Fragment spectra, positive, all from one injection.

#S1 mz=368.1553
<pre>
57.035, 15 = C3H5O+
73.066, 29 = C4H9O+
79.022, 17
101.060, 15 = C5H9O2+
117.055, 26 = C5H9O3+
129.055, 17 = C6H9O3+
143.071, 51
145.050, 100 = C6H9O4+
191.055, 22 = C7H11O6+ (loss of C7H15NO4)
215.055, 56
243.050, 29
261.061, 38
315.107, 39 = C14H19O8+ (loss of 2 H2O + NH3)
333.118, 77 = C14H21O9+ (loss of H2O + NH3)
</pre>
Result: Best ion formula, uncertain: C14H26NO10+. It comes off at 129 s.

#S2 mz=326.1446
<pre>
57.035, 11 = C3H5O+
73.066, 15 = C4H9O+
79.022, 13
101.060, 31 = C5H9O2+
111.045, 16 = C6H7O2+
115.039, 11 = C5H7O3+
117.055, 26 = C5H9O3+
129.055, 56 = C6H9O3+ (loss of C6H15NO6)
145.050, 100 = C6H9O4+ (loss of C6H15NO5)
175.060, 15 = C7H11O5+ (loss of C5H13NO4)
189.076, 13 = C8H13O5+ (loss of C4H11NO4)
199.060, 17 = C9H11O5+ (loss of C3H13NO4)
273.097, 34 = C12H17O7+ (loss of 2 H2O + NH3)
275.112, 19
</pre>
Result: Ion C12H24NO9+, likely [M+NH4]+ of C12H20O9; structure open. It comes off at 129 s.

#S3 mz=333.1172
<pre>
57.035, 32 = C3H5O+
71.014, 16 = C3H3O2+
73.066, 41 = C4H9O+
115.039, 15 = C5H7O3+
117.055, 22 = C5H9O3+
143.071, 27
145.050, 100 = C6H9O4+ (loss of C8H12O5)
165.091, 18 = C10H13O2+ (loss of C4H8O7)
173.045, 15 = C7H9O5+ (loss of C7H12O4)
215.055, 39 = C9H11O6+ (loss of C5H10O3)
243.048, 55
315.106, 57
331.137, 22
333.116, 44 = precursor
</pre>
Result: Best ion formula, uncertain: C14H21O9+. It comes off at 129 s.

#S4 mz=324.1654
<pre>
73.066, 26 = C4H9O+
79.022, 20
101.060, 50 = C5H9O2+
111.044, 14 = C6H7O2+
115.039, 25 = C5H7O3+
117.055, 35 = C5H9O3+
129.055, 49 = C6H9O3+ (loss of C7H17NO5)
145.050, 100 = C6H9O4+ (loss of C7H17NO4)
189.076, 41 = C8H13O5+ (loss of C5H13NO3)
199.060, 36
217.071, 22
273.097, 35
289.128, 30 = C13H21O7+ (loss of H2O + NH3)
294.243, 15
</pre>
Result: Ion C13H26NO8+, likely [M+NH4]+ of C13H22O8; structure open. It comes off at 130 s.

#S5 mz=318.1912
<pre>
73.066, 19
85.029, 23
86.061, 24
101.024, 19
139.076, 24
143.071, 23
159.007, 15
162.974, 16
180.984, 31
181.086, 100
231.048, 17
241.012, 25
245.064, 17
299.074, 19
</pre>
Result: Fragments with one fitting formula: 101.024 C4H5O3+, 86.061 C4H8NO+, 85.029 C4H5O2+, 73.066 C4H9O+. It comes off at 130 s.

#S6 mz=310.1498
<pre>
73.066, 48 = C4H9O+
75.045, 28 = C3H7O2+
101.024, 51 = C4H5O3+
101.060, 78 = C5H9O2+
103.040, 19 = C4H7O3+
129.055, 23 = C6H9O3+ (loss of C6H15NO5)
143.071, 23
145.050, 38 = C6H9O4+ (loss of C6H15NO4)
175.060, 80 = C7H11O5+ (loss of C5H13NO3)
185.045, 42
203.055, 56
275.077, 17
275.112, 100 = C12H19O7+ (loss of H2O + NH3)
276.116, 16
</pre>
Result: Ion C12H24NO8+, likely [M+NH4]+ of C12H20O8; structure open. It comes off at 130 s.

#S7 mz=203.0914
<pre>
73.066, 100 = C4H9O+ (loss of C5H6O4)
84.045, 43
85.029, 61 = C4H5O2+ (loss of C5H10O3)
85.066, 10 = C5H9O+ (loss of C4H6O4)
101.024, 23 = C4H5O3+ (loss of C5H10O2)
101.060, 24 = C5H9O2+ (loss of C4H6O3)
103.040, 16 = C4H7O3+ (loss of C5H8O2)
113.024, 9 = C5H5O3+ (loss of C4H10O2)
113.060, 14 = C6H9O2+ (loss of C3H6O3)
115.076, 10 = C6H11O2+ (loss of C3H4O3)
130.050, 62
131.034, 28 = C5H7O4+ (loss of C4H8O)
185.081, 18 = C9H13O4+ (loss of H2O)
203.092, 18 = precursor
</pre>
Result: Best ion formula, uncertain: C9H15O5+. This ion alone may not settle the call. It comes off at 131 s.

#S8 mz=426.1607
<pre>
73.066, 53 = C4H9O+
79.022, 33
101.060, 47 = C5H9O2+
117.055, 41 = C5H9O3+
143.070, 41
145.050, 57 = C6H9O4+
165.938, 35
173.045, 33 = C7H9O5+
175.061, 36 = C7H11O5+
187.061, 37 = C8H11O5+
189.076, 100 = C8H13O5+
191.056, 90 = C7H11O6+
203.055, 52 = C8H11O6+
391.122, 35
</pre>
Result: Best ion formula, uncertain: C16H28NO12+. It comes off at 131 s.

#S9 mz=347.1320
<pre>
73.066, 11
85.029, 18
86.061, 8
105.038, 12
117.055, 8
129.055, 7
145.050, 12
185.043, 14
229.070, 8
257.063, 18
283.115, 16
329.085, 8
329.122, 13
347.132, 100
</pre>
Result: Neutral losses: H2O to 329.122. Fragments with one fitting formula: 117.055 C5H9O3+, 86.061 C4H8NO+, 85.029 C4H5O2+, 73.066 C4H9O+. It comes off at 131 s.

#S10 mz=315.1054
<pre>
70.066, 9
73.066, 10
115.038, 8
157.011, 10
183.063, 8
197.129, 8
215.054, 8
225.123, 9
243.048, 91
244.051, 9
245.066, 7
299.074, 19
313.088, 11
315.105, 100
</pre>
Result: Fragments with one fitting formula: 73.066 C4H9O+, 70.066 C4H8N+. Candidate ion formulas, none certain: C12H20NaO8+ (68% of fragment height). It comes off at 132 s.

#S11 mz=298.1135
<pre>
73.066, 16 = C4H9O+
101.024, 23 = C4H5O3+ (loss of C6H15NO6)
117.055, 17 = C5H9O3+ (loss of C5H11NO6)
122.058, 20
136.040, 27 = C7H6NO2+ (loss of C3H14O7)
145.050, 99 = C6H9O4+ (loss of C4H11NO5)
148.972, 17 = C3HO7+ (loss of C7H19NO2)
164.068, 18
191.055, 17 = C7H11O6+ (loss of C3H9NO3)
210.040, 19 = C9H8NO5+ (loss of CH12O4)
225.123, 15
245.066, 100 = C10H13O7+ (loss of 2 H2O + NH3)
245.102, 15
263.113, 38
</pre>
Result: Best ion formula, uncertain: C10H20NO9+. This ion alone may not settle the call. It comes off at 133 s.

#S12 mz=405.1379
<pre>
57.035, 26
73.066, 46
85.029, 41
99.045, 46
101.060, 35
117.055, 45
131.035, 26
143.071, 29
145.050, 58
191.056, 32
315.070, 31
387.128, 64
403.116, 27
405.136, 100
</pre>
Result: Neutral losses: H2O to 387.128. Fragments with one fitting formula: 117.055 C5H9O3+, 101.060 C5H9O2+, 99.045 C5H7O2+, 85.029 C4H5O2+, 73.066 C4H9O+, 57.035 C3H5O+. It comes off at 133 s.

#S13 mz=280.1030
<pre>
57.035, 14 = C3H5O+
73.066, 15 = C4H9O+
79.022, 19
101.024, 36 = C4H5O3+ (loss of C6H13NO5)
117.055, 16 = C5H9O3+ (loss of C5H9NO5)
129.055, 18 = C6H9O3+ (loss of C4H9NO5)
130.050, 31
136.076, 13
145.050, 100 = C6H9O4+ (loss of C4H9NO4)
175.060, 42 = C7H11O5+ (loss of C3H7NO3)
199.061, 12 = C9H11O5+ (loss of CH7NO3)
245.066, 74 = C10H13O7+ (loss of H2O + NH3)
246.069, 10
247.118, 65
</pre>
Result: Best ion formula, uncertain: C10H18NO8+. It comes off at 133 s.

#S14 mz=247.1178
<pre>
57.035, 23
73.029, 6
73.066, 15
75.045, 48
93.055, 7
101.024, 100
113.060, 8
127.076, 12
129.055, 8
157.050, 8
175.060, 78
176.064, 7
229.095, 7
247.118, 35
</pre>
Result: Fragments with one fitting formula: 101.024 C4H5O3+, 93.055 C3H9O3+, 75.045 C3H7O2+, 73.066 C4H9O+, 73.029 C3H5O2+, 57.035 C3H5O+. It comes off at 134 s.

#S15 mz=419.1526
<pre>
73.066, 7 = C4H9O+
101.061, 6 = C5H9O2+
115.037, 6 = C3H8NaO3+
117.055, 7 = C5H9O3+
143.071, 5
145.050, 6 = C6H9O4+
185.043, 39 = C6H10NaO5+
223.001, 5
255.048, 83 = C9H12NaO7+ (loss of C7H16O4)
256.051, 10
331.135, 7
403.122, 6 = C15H24NaO11+ (loss of CH4)
417.140, 9
419.155, 100 = precursor
</pre>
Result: Best ion formula, uncertain: C16H28NaO11+. This ion alone may not settle the call. It comes off at 134 s.

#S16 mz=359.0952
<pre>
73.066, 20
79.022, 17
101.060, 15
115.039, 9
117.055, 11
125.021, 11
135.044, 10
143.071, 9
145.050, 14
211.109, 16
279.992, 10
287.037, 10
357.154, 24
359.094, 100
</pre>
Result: Fragments with one fitting formula: 117.055 C5H9O3+, 115.039 C5H7O3+, 101.060 C5H9O2+, 73.066 C4H9O+. It comes off at 134 s.

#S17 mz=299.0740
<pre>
73.066, 19 = C4H9O+
101.024, 20 = C4H5O3+ (loss of C7H11NaO5)
111.006, 19 = C3H4NaO3+ (loss of C8H12O5)
122.058, 16
136.040, 30
145.050, 100 = C6H9O4+ (loss of C5H7NaO4)
148.972, 24 = C3HO7+ (loss of C8H15NaO)
164.068, 16
210.040, 20
211.059, 20 = C8H12NaO5+ (loss of C3H4O3)
211.108, 17
245.066, 94
263.113, 35
299.075, 37 = precursor
</pre>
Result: Best ion formula, uncertain: C11H16NaO8+. This ion alone may not settle the call. It comes off at 134 s.

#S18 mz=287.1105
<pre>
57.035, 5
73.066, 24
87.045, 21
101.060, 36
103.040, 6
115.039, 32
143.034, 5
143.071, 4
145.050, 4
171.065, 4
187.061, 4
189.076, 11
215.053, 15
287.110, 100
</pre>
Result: Fragments with one fitting formula: 115.039 C5H7O3+, 103.040 C4H7O3+, 101.060 C5H9O2+, 87.045 C4H7O2+, 73.066 C4H9O+, 57.035 C3H5O+. Candidate ion formulas, none certain: C11H20NaO7+ (91% of fragment height). It comes off at 134 s.

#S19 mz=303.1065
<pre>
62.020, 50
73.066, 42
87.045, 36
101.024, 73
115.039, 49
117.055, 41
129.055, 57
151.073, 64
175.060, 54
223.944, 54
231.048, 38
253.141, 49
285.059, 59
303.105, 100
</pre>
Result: Fragments with one fitting formula: 117.055 C5H9O3+, 115.039 C5H7O3+, 101.024 C4H5O3+, 87.045 C4H7O2+, 73.066 C4H9O+. It comes off at 134 s.

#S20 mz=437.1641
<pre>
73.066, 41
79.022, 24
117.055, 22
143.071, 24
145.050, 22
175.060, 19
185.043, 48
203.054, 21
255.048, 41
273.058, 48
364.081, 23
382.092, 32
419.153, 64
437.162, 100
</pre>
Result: Fragments with one fitting formula: 117.055 C5H9O3+, 73.066 C4H9O+. It comes off at 135 s.

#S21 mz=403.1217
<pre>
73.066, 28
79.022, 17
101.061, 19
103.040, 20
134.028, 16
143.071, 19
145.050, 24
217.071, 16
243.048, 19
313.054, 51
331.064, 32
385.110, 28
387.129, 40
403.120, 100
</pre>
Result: Candidate ion formulas, none certain: C15H24NaO11+ (91% of fragment height); C21H23O6S+ (96% of fragment height). The first would be C15H24O11 as [M+Na]+. If C15H24NaO11+: fragment formulas: 385.110 C15H22NaO10+, 331.064 C11H16NaO10+, 313.054 C11H14NaO9+, 243.048 C8H12NaO7+, 217.071 C9H13O6+, 145.050 C6H9O4+, 103.040 C4H7O3+, 101.061 C5H9O2+, 73.066 C4H9O+. It comes off at 135 s.

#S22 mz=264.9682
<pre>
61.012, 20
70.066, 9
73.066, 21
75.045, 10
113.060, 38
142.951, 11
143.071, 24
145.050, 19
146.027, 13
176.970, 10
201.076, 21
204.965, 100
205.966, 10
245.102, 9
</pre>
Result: Unknown. It comes off at 136 s.

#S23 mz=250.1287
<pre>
57.035, 17 = C3H5O+ (loss of C7H15NO5)
73.066, 54 = C4H9O+ (loss of C6H11NO5)
79.022, 21
87.045, 20 = C4H7O2+ (loss of C6H13NO4)
101.024, 28 = C4H5O3+ (loss of C6H15NO3)
101.060, 44 = C5H9O2+ (loss of C5H11NO4)
115.039, 23 = C5H7O3+ (loss of C5H13NO3)
117.055, 100 = C5H9O3+ (loss of C5H11NO3)
121.029, 29 = C7H5O2+ (loss of C3H15NO4)
131.071, 19 = C6H11O3+ (loss of C4H9NO3)
143.034, 35
151.039, 29 = C8H7O3+ (loss of C2H13NO3)
215.092, 63 = C10H15O5+ (loss of H2O + NH3)
217.071, 45
</pre>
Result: Best ion formula, uncertain: C10H20NO6+. It comes off at 136 s.

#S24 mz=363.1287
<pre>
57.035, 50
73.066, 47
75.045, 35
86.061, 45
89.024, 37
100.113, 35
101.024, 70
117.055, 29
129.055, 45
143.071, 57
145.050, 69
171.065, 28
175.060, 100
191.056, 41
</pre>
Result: Fragments with one fitting formula: 117.055 C5H9O3+, 101.024 C4H5O3+, 100.113 C6H14N+, 89.024 C3H5O3+, 86.061 C4H8NO+, 75.045 C3H7O2+, 73.066 C4H9O+, 57.035 C3H5O+. Candidate ion formulas, none certain: C16H19N4O6+ (96% of fragment height). It comes off at 136 s.

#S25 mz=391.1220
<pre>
71.087, 13 = C5H11+
73.066, 12 = C4H9O+
101.060, 8 = C5H9O2+
149.024, 100 = C8H5O3+
167.034, 9 = C8H7O4+
185.043, 10 = C6H10NaO5+
191.056, 9 = C7H11O6+
227.053, 9 = C8H12NaO6+ (loss of C6H12O5)
231.048, 14 = C7H12NaO7+ (loss of C7H12O4)
301.054, 24 = C10H14NaO9+ (loss of C4H10O2)
303.105, 8 = C11H20NaO8+ (loss of C3H4O3)
373.111, 29 = C14H22NaO10+ (loss of H2O)
389.142, 17
391.120, 37 = precursor
</pre>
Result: Best ion formula, uncertain: C14H24NaO11+. This ion alone may not settle the call. It comes off at 136 s.

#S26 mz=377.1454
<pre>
57.035, 22 = C3H5O+
73.066, 25 = C4H9O+
99.045, 21 = C5H7O2+
107.050, 41 = C7H7O+
117.055, 28 = C5H9O3+
123.045, 33 = C7H7O2+
145.050, 22 = C6H9O4+
151.039, 31 = C8H7O3+
179.034, 24 = C9H7O4+ (loss of C8H14N4O2)
197.081, 23 = C10H13O4+ (loss of C7H8N4O2)
202.985, 22
243.088, 99
320.092, 72
377.145, 100 = precursor
</pre>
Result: [M+H]+ of C17H20N4O6; best candidate, uncertain: Riboflavin, Cc1cc2nc3c(=O)[nH]c(=O)nc-3n(CC(O)C(O)C(O)CO)c2cc1C. Likely class: Pteridines and derivatives. It comes off at 137 s.
Candidates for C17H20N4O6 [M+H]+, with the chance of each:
- 0.57 Riboflavin, Cc1cc2nc3c(=O)[nH]c(=O)nc-3n(CC(O)C(O)C(O)CO)c2cc1C
- 0.14 Cc1ccc2c(nc3c(=O)[nH]c(=O)nc-3n2CC(O)C(O)C(O)CO)c1C
- 0.03 Cc1cc2nc3[nH]c(=O)n(CC(O)C(O)C(O)CO)c(=O)c3nc2cc1C
- 0.26 other

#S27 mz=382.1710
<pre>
73.066, 37 = C4H9O+
79.022, 39
85.029, 30 = C4H5O2+
117.055, 73 = C5H9O3+
143.071, 51
145.050, 100 = C6H9O4+
150.951, 28
159.065, 26 = C7H11O4+
175.060, 26 = C7H11O5+
183.065, 27 = C9H11O4+ (loss of C6H17NO6)
191.055, 68 = C7H11O6+ (loss of C8H17NO4)
212.988, 27 = C4H5O10+ (loss of C11H23N)
215.055, 31
347.134, 27 = C15H23O9+ (loss of H2O + NH3)
</pre>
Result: Ion C15H28NO10+, likely [M+NH4]+ of C15H24O10; structure open. It comes off at 137 s.

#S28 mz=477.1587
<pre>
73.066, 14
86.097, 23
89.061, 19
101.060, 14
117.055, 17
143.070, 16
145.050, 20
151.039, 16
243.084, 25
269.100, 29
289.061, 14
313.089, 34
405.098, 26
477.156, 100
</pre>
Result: Fragments with one fitting formula: 117.055 C5H9O3+, 101.060 C5H9O2+, 89.061 C4H9O2+, 86.097 C5H12N+, 73.066 C4H9O+. It comes off at 137 s.

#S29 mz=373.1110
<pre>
73.066, 8 = C4H9O+
79.022, 7
101.060, 6 = C5H9O2+
143.070, 7
185.042, 13 = C6H10NaO5+ (loss of C8H12O5)
195.949, 14 = C3O10+•
231.047, 7 = C7H12NaO7+ (loss of C7H10O3)
245.102, 10
263.113, 9
285.095, 16 = C11H18NaO7+ (loss of C3H4O3)
301.054, 56 = C10H14NaO9+ (loss of C4H8O)
302.057, 8
371.132, 19
373.110, 100 = precursor
</pre>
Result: Best ion formula, uncertain: C14H22NaO10+. It comes off at 138 s.

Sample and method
Organism: Fusarium fujikuroi
Mass spectrometer: Q Exactive
Study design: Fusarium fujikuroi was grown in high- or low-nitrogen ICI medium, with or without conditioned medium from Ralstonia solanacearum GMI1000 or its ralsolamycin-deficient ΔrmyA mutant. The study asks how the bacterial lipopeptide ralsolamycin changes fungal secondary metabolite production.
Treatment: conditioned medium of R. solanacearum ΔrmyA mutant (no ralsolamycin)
Medium: high-nitrogen ICI medium (60 mM NH4NO3)
Material: culture extract
Data set: Fusarium
Tags: Co-Culture 10% ICI 100% ICI
Repository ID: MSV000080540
